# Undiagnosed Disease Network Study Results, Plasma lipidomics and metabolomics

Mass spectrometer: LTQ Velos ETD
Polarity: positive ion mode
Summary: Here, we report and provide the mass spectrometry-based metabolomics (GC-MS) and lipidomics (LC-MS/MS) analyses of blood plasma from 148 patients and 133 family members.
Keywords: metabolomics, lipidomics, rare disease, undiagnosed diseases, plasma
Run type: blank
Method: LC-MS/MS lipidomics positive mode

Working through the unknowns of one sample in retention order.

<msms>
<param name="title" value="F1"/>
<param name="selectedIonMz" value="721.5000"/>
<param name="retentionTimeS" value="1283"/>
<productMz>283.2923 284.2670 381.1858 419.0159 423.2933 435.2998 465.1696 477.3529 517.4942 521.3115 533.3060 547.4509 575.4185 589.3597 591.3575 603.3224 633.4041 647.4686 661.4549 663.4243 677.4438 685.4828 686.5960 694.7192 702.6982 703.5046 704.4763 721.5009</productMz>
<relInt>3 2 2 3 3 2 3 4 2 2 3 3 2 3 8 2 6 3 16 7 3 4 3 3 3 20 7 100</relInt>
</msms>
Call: Mass differences fit NH3 to 704.4763, 2 H2O to 685.4828.

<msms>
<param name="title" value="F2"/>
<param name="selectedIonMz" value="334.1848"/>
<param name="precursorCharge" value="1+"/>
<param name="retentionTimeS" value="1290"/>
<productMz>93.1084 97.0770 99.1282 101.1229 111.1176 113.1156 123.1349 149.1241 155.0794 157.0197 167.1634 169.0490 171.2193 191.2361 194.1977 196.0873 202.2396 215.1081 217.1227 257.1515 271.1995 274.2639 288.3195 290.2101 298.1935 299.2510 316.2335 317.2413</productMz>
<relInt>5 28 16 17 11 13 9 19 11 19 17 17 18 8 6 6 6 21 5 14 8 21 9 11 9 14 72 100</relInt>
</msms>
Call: Best ion formula, uncertain: C15H28NO7+. A better scan would help confirm this.

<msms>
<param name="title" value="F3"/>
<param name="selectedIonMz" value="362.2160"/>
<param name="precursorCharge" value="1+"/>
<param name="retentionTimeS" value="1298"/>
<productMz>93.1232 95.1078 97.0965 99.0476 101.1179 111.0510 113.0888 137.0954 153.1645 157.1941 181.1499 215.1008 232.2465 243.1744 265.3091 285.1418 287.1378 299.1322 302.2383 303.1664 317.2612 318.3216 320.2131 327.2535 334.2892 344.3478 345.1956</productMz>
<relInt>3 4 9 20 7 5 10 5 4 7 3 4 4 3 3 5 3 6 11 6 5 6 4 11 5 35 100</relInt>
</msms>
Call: The ion is C17H32NO7+. A better scan would help confirm this.

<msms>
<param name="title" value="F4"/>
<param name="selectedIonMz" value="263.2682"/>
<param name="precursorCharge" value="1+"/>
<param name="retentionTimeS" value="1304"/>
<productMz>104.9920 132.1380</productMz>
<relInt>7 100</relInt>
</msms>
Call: Best ion formula, uncertain: C14H35N2O2+. Estimated probability 0.74.
Peak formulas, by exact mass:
132.1380: C7H18NO+

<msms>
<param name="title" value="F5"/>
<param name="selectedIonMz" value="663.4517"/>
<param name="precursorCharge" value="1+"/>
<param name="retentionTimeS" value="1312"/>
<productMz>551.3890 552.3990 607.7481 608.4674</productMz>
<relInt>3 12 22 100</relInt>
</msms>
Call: The ion is C42H64O4P+. A better scan would help confirm this. Some main peaks are unassigned, so the spectrum may be mixed.

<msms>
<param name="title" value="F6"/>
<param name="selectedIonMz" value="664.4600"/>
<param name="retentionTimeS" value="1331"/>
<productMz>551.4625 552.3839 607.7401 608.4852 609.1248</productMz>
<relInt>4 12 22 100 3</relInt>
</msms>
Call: Best ion formula, uncertain: C42H64O4P+. What was isolated is the M+1 isotope of that ion.

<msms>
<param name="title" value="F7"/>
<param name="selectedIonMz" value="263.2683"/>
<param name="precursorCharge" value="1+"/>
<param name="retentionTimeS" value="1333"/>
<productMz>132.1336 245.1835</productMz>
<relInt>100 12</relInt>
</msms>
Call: Best ion formula, uncertain: C14H35N2O2+. A better scan would help confirm this. Some main peaks are unassigned, so the spectrum may be mixed.

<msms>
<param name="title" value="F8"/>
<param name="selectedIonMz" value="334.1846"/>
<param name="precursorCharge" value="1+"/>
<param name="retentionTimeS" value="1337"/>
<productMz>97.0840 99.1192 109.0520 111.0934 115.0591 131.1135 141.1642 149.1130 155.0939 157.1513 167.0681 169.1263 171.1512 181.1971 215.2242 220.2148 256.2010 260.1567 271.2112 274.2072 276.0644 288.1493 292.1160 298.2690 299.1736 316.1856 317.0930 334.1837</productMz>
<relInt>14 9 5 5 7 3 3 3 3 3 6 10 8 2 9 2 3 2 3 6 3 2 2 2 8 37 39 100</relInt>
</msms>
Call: Best ion formula, uncertain: C15H28NO7+. A better scan would help confirm this.

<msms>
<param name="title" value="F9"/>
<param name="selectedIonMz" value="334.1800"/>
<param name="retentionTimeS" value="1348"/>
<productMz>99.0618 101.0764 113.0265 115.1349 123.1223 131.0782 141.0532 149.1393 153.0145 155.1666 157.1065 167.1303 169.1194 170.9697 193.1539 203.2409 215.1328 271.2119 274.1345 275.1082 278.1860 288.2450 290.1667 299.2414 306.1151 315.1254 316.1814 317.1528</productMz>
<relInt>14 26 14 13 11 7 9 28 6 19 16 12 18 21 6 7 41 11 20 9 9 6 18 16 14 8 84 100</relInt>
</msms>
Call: Mass differences fit NH3 to 317.1528. Small ions: 149.1393 C5H17N4O+.

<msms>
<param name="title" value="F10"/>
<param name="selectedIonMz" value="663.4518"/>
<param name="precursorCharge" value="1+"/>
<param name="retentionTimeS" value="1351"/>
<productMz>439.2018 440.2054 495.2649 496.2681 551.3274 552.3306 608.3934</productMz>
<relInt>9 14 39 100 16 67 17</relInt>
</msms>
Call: [M+H]+ of C42H63O4P, probably Tris(2,4-di-tert-butylphenyl)phosphate, CC(C)(C)c1ccc(OP(=O)(Oc2ccc(C(C)(C)C)cc2C(C)(C)C)Oc2ccc(C(C)(C)C)cc2C(C)(C)C)c(C(C)(C)C)c1. Some main peaks are unassigned, so the spectrum may be mixed.

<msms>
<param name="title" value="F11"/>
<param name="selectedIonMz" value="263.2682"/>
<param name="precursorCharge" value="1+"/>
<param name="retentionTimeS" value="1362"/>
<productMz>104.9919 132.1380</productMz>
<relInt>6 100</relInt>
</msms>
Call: Best ion formula, uncertain: C14H35N2O2+. Estimated probability 0.74.
Peak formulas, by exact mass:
132.1380: C7H18NO+

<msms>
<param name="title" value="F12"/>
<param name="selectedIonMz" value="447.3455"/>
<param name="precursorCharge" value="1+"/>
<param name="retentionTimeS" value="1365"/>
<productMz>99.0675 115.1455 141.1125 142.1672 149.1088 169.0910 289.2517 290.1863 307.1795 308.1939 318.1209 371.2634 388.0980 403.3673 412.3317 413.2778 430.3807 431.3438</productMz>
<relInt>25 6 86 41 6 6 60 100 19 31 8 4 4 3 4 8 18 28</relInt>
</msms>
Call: Best ion formula, uncertain: C28H47O4+. A better scan would help confirm this. Some main peaks are unassigned, so the spectrum may be mixed.

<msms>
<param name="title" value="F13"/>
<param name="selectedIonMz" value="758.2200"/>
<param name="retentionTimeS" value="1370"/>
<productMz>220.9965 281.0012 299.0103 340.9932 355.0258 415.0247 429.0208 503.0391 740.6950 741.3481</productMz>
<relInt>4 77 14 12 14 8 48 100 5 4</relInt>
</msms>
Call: Reads as siloxane background ion. A better scan would help confirm this. Estimated probability 0.93.

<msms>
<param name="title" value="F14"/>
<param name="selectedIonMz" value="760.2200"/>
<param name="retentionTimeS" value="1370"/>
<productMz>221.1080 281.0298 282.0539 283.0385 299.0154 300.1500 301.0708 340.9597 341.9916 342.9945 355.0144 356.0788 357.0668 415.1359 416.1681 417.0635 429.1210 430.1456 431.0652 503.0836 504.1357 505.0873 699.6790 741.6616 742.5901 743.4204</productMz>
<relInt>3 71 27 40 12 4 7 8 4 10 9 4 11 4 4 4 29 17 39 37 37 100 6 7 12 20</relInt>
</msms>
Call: Reads as siloxane background ion. A better scan would help confirm this. Estimated probability 0.93.

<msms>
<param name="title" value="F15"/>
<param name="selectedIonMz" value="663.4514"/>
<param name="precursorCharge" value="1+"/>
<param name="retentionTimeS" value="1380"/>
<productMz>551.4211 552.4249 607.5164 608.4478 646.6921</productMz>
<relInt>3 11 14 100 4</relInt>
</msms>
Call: The ion is C42H64O4P+. A better scan would help confirm this. Some main peaks are unassigned, so the spectrum may be mixed.

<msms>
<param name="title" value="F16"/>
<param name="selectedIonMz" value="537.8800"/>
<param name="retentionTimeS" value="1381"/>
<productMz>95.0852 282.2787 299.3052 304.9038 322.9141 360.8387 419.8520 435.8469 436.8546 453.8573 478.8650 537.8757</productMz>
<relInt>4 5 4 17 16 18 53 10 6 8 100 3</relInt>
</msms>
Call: Reads as inorganic or metal-containing ion. Estimated probability 0.80.

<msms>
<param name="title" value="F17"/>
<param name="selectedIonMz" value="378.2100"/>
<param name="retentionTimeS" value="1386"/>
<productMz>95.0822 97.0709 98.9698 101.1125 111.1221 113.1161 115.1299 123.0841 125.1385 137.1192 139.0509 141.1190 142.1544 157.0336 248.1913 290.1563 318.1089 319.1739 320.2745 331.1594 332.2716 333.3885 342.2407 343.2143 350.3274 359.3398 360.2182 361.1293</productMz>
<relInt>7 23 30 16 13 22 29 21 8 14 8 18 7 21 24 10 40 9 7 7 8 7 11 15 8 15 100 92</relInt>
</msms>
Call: Best ion formula, uncertain: C17H32NO8+. A better scan would help confirm this.

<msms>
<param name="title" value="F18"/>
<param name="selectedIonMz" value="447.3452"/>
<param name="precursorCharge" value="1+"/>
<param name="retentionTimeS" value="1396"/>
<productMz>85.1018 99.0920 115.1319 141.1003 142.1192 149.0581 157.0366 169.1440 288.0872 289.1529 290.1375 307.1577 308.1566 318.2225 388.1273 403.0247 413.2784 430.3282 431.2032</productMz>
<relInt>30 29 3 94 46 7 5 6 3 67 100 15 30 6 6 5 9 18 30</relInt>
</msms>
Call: Best ion formula, uncertain: C28H47O4+. A better scan would help confirm this. Some main peaks are unassigned, so the spectrum may be mixed.

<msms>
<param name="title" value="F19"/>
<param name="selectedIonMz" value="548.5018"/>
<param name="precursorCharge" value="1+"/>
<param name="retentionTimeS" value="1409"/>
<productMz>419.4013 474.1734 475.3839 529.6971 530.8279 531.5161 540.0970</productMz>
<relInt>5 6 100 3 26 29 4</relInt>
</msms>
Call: The ion is C35H66NO3+. A better scan would help confirm this. Some main peaks are unassigned, so the spectrum may be mixed.
